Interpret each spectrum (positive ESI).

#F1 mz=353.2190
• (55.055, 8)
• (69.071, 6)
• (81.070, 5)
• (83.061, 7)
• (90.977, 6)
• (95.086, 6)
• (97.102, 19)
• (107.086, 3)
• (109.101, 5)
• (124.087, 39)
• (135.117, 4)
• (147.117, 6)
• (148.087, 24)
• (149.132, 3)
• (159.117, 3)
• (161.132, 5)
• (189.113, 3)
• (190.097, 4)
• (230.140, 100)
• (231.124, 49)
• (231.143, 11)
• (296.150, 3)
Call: Reads as magnesium adduct ion (MgC13H35N3O4S+). This scan alone may not settle the call. RT 21.3 min.

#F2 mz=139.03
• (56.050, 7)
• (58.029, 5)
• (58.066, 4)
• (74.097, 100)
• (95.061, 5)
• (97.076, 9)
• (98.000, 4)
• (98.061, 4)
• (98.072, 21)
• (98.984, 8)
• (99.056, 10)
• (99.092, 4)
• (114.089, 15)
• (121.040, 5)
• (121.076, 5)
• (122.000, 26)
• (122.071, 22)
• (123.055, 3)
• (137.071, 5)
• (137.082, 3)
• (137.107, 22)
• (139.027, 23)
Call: Unassigned. RT 21.3 min.

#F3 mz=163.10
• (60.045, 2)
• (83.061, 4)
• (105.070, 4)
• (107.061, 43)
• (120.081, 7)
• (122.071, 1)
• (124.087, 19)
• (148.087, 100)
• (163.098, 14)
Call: By mass alone: 120.081 C8H10N+, 107.061 C6H7N2+. RT 21.3 min.

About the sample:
Species: Nostoc punctiforme
MS platform: Q Exactive
Preparation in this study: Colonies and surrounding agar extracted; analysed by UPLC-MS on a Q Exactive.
This injection: genotype: pks2 knockout; strain: ATCC 29133 (PCC 73102); extract: colony and surrounding agar; medium: BG11 agar (with nitrogen)
Project: Nostoc punctiforme ATCC 29133
MassIVE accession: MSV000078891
